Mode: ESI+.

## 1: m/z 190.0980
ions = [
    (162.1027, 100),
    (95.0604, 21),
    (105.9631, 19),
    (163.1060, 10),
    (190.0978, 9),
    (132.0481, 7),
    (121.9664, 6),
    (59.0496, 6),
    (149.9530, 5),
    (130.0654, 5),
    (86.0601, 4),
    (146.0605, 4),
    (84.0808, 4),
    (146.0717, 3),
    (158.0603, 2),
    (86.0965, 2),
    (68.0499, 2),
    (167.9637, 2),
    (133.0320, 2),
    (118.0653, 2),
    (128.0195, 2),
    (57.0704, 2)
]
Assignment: Ion formula probably C10H12N3O+. The call may need more than this one scan. Estimated probability 0.80. RT = 52 s.
Peak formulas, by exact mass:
  59.0496 = C3H7O+
  86.0601 = C4H8NO+
  95.0604 = C5H7N2+
  130.0654 = C9H8N+
  162.1027 = C9H12N3+
  190.0978 = precursor

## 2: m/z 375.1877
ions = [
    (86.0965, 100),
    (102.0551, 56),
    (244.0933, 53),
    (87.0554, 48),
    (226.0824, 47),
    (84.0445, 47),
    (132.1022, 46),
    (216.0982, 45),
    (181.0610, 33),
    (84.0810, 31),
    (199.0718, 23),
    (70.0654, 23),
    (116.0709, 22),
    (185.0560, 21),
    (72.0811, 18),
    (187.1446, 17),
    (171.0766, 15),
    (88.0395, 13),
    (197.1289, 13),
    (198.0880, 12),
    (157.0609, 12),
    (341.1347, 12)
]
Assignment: Tentatively Asn-Glu-Ile, CCC(C)C(NC(=O)C(CCC(=O)O)NC(=O)C(N)CC(N)=O)C(=O)O or a related isomer (C15H26N4O7, [M+H]+). Estimated probability 0.52. RT = 55 s.
Ranked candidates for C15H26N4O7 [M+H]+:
  Asn-Glu-Ile, CCC(C)C(NC(=O)C(CCC(=O)O)NC(=O)C(N)CC(N)=O)C(=O)O, p=34%
  Asn-Glu-Leu, CC(C)CC(NC(=O)C(CCC(=O)O)NC(=O)C(N)CC(N)=O)C(=O)O, p=3%
  not listed, p=63%
Peak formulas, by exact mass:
  70.0654 = C4H8N+
  72.0811 = C4H10N+
  84.0445 = C4H6NO+
  84.0810 = C5H10N+
  86.0965 = C5H12N+
  87.0554 = C3H7N2O+
  88.0395 = C3H6NO2+
  102.0551 = C4H8NO2+
  116.0709 = C5H10NO2+
  132.1022 = C6H14NO2+
  157.0609 = C6H9N2O3+
  171.0766 = C7H11N2O3+
  181.0610 = C8H9N2O3+
  185.0560 = C7H9N2O4+
  187.1446 = C9H19N2O2+
  197.1289 = C10H17N2O2+
  198.0880 = C8H12N3O3+
  199.0718 = C8H11N2O4+
  216.0982 = C8H14N3O4+
  226.0824 = C9H12N3O4+
  244.0933 = C9H14N3O5+

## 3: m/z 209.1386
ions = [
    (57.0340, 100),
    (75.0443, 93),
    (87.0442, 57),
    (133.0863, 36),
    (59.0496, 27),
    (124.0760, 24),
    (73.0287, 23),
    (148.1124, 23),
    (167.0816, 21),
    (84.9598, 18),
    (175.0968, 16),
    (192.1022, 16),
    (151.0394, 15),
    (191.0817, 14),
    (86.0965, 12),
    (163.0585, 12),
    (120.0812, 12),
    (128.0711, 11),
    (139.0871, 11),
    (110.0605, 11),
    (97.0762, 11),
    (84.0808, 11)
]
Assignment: Small ions: 139.0871 C7H11N2O+, 133.0863 C6H13O3+, 124.0760 C7H10NO+, 120.0812 C8H10N+, 110.0605 C6H8NO+, 97.0762 C5H9N2+, 86.0965 C5H12N+, 84.0808 C5H10N+, 75.0443 C3H7O2+, 59.0496 C3H7O+. Possible markers: 133.0863 (polyethylene glycol unit). RT = 54 s

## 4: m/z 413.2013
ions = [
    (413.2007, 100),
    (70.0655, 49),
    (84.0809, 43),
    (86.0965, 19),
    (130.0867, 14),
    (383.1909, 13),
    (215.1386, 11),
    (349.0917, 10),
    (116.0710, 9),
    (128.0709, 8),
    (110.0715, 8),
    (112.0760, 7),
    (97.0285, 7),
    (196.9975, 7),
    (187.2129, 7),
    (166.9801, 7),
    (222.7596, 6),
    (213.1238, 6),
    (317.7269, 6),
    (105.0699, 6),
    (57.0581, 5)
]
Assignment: Ion formula probably C16H30N4NaO7+. A better scan would help confirm this. Estimated probability 0.84. RT = 44 s.
Peak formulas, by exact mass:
  70.0655 = C4H8N+
  84.0809 = C5H10N+
  86.0965 = C5H12N+
  97.0285 = C5H5O2+
  105.0699 = C8H9+
  110.0715 = C5H8N3+
  112.0760 = C6H10NO+
  116.0710 = C5H10NO2+
  128.0709 = C6H10NO2+
  130.0867 = C6H12NO2+
  213.1238 = C10H17N2O3+
  215.1386 = C10H19N2O3+
  383.1909 = C15H28N4NaO6+
  413.2007 = precursor

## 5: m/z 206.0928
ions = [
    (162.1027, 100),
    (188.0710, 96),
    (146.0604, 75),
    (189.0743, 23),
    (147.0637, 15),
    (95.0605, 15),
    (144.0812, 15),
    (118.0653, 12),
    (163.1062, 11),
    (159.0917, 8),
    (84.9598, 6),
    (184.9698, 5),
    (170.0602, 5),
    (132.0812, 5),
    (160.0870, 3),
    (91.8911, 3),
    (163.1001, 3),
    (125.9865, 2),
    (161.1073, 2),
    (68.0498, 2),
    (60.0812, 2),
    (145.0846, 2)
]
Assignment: Ion formula probably C10H12N3O2+. Estimated probability 0.83. RT = 61 s.
Peak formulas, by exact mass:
  95.0605 = C5H7N2+
  118.0653 = C8H8N+
  132.0812 = C9H10N+
  146.0604 = C9H8NO+
  162.1027 = C9H12N3+

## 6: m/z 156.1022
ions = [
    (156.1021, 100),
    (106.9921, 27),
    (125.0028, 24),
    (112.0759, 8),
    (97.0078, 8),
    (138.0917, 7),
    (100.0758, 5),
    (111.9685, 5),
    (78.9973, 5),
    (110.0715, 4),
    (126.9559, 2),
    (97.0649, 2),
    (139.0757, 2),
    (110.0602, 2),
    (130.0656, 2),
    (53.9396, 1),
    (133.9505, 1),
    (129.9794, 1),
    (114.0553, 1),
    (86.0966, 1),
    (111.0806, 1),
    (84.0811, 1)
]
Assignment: Composition C8H14NO2+; not identified further. Another ion of the same compound would help confirm this. RT = 59 s

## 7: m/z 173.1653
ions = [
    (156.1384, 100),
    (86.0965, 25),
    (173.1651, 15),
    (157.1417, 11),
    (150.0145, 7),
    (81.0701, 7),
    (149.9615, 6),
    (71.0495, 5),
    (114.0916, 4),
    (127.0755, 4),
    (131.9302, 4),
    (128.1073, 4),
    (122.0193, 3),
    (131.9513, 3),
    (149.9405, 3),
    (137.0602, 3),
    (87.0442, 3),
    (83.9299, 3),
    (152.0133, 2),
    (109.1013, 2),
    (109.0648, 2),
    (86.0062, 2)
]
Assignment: Losses from the precursor: NH3 to 156.1384. Ranked ion formulas (unconfirmed): C9H21N2O+ 0.91. Top candidate: [M+H]+ of C9H20N2O. Assuming C9H21N2O+: fragments: 156.1384 C9H18NO+, 114.0916 C6H12NO+, 86.0965 C5H12N+, 81.0701 C6H9+, 71.0495 C4H7O+. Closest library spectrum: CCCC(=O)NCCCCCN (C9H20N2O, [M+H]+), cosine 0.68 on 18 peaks; too weak to name it. RT = 75 s

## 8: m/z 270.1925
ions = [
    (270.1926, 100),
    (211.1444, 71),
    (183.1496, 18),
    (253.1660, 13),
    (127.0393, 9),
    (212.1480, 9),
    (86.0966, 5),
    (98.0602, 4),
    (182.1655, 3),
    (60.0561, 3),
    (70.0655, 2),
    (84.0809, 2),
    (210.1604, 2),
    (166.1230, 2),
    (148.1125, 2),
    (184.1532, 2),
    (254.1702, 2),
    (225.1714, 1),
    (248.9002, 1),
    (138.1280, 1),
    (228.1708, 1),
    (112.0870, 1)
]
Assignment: Tentatively cyclo(L-Leu-Arg), CC(C)CC1NC(=O)C(CCCNC(=N)N)NC1=O or a related isomer (C12H23N5O2, [M+H]+). Estimated probability 0.51. RT = 47 s.
Ranked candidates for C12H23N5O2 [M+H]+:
  cyclo(L-Leu-Arg), CC(C)CC1NC(=O)C(CCCNC(=N)N)NC1=O, p=36%
  CCC(C)C1NC(=O)C(CCCNC(=N)N)NC1=O (in silico), p=8%
  not listed, p=56%
Peak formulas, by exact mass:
  86.0966 = C5H12N+
  98.0602 = C5H8NO+
  182.1655 = C10H20N3+
  183.1496 = C10H19N2O+
  211.1444 = C11H19N2O2+
  253.1660 = C12H21N4O2+
  270.1926 = precursor

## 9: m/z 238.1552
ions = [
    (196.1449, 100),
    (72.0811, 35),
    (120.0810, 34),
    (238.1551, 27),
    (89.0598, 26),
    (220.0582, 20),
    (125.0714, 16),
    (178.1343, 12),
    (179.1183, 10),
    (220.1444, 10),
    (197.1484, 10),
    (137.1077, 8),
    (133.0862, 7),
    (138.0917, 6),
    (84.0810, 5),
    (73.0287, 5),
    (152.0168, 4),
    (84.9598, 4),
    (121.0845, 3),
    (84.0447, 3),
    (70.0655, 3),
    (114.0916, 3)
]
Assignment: C12H20N3O2+; most likely C12H19N3O2 as [M+H]+. No structure assigned. Estimated probability 0.76. RT = 77 s.
Peak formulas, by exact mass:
  72.0811 = C4H10N+
  73.0287 = C3H5O2+
  84.0810 = C5H10N+
  120.0810 = C8H10N+
  125.0714 = C6H9N2O+
  137.1077 = C8H13N2+
  138.0917 = C8H12NO+
  178.1343 = C10H16N3+
  179.1183 = C10H15N2O+
  196.1449 = C10H18N3O+
  220.1444 = C12H18N3O+
  238.1551 = precursor

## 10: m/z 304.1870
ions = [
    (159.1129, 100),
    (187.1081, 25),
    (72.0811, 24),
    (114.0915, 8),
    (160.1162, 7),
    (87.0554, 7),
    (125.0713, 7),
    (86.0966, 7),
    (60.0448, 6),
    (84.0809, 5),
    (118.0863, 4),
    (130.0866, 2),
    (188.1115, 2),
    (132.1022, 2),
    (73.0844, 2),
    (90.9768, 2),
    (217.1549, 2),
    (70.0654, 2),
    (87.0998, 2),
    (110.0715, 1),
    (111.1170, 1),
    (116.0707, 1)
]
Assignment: Tentatively Ser-Val-Val, CC(C)C(NC(=O)C(NC(=O)C(N)CO)C(C)C)C(=O)O or a related isomer (C13H25N3O5, [M+H]+). Estimated probability 0.66. RT = 51 s.
Ranked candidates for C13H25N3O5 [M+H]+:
  Ser-Val-Val, CC(C)C(NC(=O)C(NC(=O)C(N)CO)C(C)C)C(=O)O, p=66%
  not listed, p=34%
Peak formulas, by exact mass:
  60.0448 = C2H6NO+
  72.0811 = C4H10N+
  84.0809 = C5H10N+
  86.0966 = C5H12N+
  87.0554 = C3H7N2O+
  114.0915 = C6H12NO+
  118.0863 = C5H12NO2+
  125.0713 = C6H9N2O+
  159.1129 = C7H15N2O2+
  187.1081 = C8H15N2O3+

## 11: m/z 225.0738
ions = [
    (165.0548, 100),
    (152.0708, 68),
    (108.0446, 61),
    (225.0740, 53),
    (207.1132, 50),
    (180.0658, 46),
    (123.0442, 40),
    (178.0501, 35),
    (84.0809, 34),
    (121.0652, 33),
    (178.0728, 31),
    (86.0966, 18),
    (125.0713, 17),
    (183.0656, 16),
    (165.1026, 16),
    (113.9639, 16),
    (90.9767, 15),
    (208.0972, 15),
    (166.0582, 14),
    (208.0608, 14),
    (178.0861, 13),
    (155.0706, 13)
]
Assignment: Small ions: 155.0706 C8H11O3+, 152.0708 C8H10NO2+, 108.0446 C6H6NO+. RT = 43 s

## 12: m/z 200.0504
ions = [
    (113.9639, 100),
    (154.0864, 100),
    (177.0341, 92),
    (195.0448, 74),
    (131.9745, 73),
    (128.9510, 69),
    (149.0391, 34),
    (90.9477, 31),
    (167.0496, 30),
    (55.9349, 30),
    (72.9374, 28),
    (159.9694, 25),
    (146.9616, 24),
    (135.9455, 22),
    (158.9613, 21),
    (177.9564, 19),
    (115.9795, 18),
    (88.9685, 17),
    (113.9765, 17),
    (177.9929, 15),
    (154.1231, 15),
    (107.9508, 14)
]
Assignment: No confident match or formula. RT = 75 s

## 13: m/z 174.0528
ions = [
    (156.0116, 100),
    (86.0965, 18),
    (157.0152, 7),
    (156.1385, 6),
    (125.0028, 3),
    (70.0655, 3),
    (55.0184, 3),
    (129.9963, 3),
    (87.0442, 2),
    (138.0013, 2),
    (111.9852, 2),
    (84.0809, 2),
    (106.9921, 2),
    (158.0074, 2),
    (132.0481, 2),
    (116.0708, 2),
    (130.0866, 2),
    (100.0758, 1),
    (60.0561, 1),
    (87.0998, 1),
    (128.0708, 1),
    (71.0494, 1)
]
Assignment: Composition C8H9NNaO2+; not identified further. Another ion of the same compound would help confirm this. Much of the strong signal is not assigned to this ion. RT = 48 s

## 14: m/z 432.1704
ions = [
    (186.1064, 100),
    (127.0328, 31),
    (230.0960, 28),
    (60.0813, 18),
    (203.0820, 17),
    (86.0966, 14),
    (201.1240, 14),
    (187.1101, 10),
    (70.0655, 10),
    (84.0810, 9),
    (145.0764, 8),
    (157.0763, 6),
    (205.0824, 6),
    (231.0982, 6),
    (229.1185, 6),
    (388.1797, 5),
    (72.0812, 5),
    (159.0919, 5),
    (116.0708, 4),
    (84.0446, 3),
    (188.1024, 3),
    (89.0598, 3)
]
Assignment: Ranked ion formulas (unconfirmed): C20H26N5O4S+ 0.54. Top candidate: [M+H]+ of C20H25N5O4S. Assuming C20H26N5O4S+: fragment formulas: 388.1797 C19H26N5O2S+, 229.1185 C10H17N2O4+, 203.0820 C11H11N2O2+, 201.1240 C9H17N2O3+, 186.1064 C8H16N3S+, 159.0919 C10H11N2+, 157.0763 C10H9N2+, 145.0764 C9H9N2+, 127.0328 C5H7N2S+, 116.0708 C5H10NO2+, 86.0966 C5H12N+, 84.0810 C5H10N+, 72.0812 C4H10N+, 70.0655 C4H8N+, 60.0813 C3H10N+. RT = 43 s

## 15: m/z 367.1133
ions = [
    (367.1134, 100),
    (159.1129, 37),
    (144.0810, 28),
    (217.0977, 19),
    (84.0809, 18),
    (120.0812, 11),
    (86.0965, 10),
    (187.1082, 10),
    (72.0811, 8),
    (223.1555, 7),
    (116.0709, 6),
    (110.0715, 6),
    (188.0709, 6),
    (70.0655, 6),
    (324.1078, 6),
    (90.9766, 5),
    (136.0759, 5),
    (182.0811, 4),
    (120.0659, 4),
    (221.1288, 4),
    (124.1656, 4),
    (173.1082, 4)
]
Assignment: Losses from the precursor: HNCO to 324.1078. Small ions: 173.1082 C11H13N2+, 159.1129 C7H15N2O2+, 144.0810 C10H10N+, 136.0759 C8H10NO+, 120.0812 C8H10N+, 120.0659 C4H10NO3+, 116.0709 C5H10NO2+, 110.0715 C5H8N3+, 86.0965 C5H12N+, 84.0809 C5H10N+, 72.0811 C4H10N+, 70.0655 C4H8N+. Possible markers: 120.0812 (phenylalanine immonium), 110.0715 (histidine immonium), 86.0965 (leucine or isoleucine immonium). Ranked ion formulas (unconfirmed): C16H19N2O8+ 0.40. RT = 71 s

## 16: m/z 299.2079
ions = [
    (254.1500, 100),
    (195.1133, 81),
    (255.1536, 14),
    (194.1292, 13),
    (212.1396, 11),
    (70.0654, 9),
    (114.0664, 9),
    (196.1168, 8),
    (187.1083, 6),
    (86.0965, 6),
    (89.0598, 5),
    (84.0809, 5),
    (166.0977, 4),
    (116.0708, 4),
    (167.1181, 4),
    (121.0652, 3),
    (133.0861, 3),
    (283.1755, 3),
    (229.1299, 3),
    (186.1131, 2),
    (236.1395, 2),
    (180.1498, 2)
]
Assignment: Ion formula probably C14H27N4O3+. Estimated probability 0.70. RT = 50 s.
Peak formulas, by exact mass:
  70.0654 = C4H8N+
  84.0809 = C5H10N+
  86.0965 = C5H12N+
  114.0664 = C4H8N3O+
  187.1083 = C8H15N2O3+
  194.1292 = C10H16N3O+
  195.1133 = C10H15N2O2+
  212.1396 = C10H18N3O2+
  254.1500 = C12H20N3O3+

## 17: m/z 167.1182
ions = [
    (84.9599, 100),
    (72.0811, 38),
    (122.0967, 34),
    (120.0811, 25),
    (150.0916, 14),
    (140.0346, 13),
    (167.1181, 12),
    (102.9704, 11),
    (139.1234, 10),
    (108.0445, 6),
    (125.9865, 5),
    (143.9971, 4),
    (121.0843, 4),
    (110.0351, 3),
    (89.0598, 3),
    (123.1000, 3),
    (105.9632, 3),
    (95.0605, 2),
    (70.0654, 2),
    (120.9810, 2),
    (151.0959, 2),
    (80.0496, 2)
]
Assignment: Ion formula probably C9H15N2O+. RT = 59 s

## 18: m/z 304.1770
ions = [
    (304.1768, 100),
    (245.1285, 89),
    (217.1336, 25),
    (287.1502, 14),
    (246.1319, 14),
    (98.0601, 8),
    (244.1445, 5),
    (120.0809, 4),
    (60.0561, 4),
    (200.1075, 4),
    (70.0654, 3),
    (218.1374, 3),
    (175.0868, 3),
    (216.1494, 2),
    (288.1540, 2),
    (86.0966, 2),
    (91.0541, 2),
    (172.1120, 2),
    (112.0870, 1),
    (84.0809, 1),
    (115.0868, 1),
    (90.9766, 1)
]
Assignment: Tentatively N=C(N)NCCCC1NC(=O)C(Cc2ccccc2)NC1=O or a related isomer (C15H21N5O2, [M+H]+). Estimated probability 0.56. RT = 55 s.
Ranked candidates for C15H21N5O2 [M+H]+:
  N=C(N)NCCCC1NC(=O)C(Cc2ccccc2)NC1=O, p=56%
  not listed, p=44%
Peak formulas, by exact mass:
  98.0601 = C5H8NO+
  120.0809 = C8H10N+
  217.1336 = C13H17N2O+
  244.1445 = C14H18N3O+
  245.1285 = C14H17N2O2+
  287.1502 = C15H19N4O2+
  304.1768 = precursor

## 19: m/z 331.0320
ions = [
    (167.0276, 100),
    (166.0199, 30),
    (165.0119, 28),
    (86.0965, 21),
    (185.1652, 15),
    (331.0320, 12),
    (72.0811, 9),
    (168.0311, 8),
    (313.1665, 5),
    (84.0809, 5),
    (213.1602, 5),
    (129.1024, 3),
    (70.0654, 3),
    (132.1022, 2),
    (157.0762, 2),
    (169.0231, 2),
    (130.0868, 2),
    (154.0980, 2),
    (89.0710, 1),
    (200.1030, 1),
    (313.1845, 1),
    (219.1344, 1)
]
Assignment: Small ions: 86.0965 C5H12N+, 72.0811 C4H10N+. Possible markers: 86.0965 (leucine or isoleucine immonium). RT = 54 s

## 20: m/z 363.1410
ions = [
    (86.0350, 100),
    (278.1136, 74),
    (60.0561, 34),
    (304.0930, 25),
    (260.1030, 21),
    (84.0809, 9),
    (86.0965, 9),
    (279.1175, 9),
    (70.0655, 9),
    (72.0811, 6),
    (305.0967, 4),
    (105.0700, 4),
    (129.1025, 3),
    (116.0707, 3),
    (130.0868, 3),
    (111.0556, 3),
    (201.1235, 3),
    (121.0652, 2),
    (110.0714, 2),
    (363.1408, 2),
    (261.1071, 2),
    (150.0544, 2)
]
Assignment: Small ions: 86.0965 C5H12N+, 84.0809 C5H10N+, 72.0811 C4H10N+, 70.0655 C4H8N+. RT = 43 s

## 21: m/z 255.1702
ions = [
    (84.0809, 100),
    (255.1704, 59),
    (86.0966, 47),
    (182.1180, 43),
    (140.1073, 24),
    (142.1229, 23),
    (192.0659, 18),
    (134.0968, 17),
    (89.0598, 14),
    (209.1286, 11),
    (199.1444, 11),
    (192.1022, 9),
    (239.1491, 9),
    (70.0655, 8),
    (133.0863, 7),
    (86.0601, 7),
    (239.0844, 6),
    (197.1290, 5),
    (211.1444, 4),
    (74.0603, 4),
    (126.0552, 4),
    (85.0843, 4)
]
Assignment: Ion formula probably C13H23N2O3+. Another ion of the same compound would help confirm this. Estimated probability 0.82. RT = 64 s.
Peak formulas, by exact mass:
  70.0655 = C4H8N+
  74.0603 = C3H8NO+
  84.0809 = C5H10N+
  86.0601 = C4H8NO+
  86.0966 = C5H12N+
  134.0968 = C9H12N+
  140.1073 = C8H14NO+
  142.1229 = C8H16NO+
  182.1180 = C10H16NO2+
  192.1022 = C11H14NO2+
  197.1290 = C10H17N2O2+
  199.1444 = C10H19N2O2+
  209.1286 = C11H17N2O2+
  211.1444 = C11H19N2O2+
  255.1704 = precursor

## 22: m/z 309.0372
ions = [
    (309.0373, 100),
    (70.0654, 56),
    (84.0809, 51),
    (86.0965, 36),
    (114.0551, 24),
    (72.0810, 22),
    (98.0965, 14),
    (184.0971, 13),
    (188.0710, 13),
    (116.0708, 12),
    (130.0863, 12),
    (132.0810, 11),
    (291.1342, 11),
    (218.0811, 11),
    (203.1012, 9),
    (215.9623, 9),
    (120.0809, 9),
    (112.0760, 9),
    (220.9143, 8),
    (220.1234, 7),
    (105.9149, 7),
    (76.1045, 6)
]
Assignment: Small ions: 132.0810 C9H10N+, 130.0863 C6H12NO2+, 116.0708 C5H10NO2+, 114.0551 C5H8NO2+, 112.0760 C6H10NO+, 98.0965 C6H12N+, 86.0965 C5H12N+, 84.0809 C5H10N+, 72.0810 C4H10N+, 70.0654 C4H8N+. Possible markers: 86.0965 (leucine or isoleucine immonium), 84.0809 (lysine or pipecolate immonium), 70.0654 (proline immonium). RT = 57 s

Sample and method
Source: Homo sapiens
MS platform: Q Exactive
Preparation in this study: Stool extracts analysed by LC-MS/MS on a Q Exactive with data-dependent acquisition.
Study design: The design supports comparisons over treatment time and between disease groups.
This injection: material: feces; clinical group: Crohn's disease; time: week 2
Data set: Untargeted Metabolomics Samples UCSD
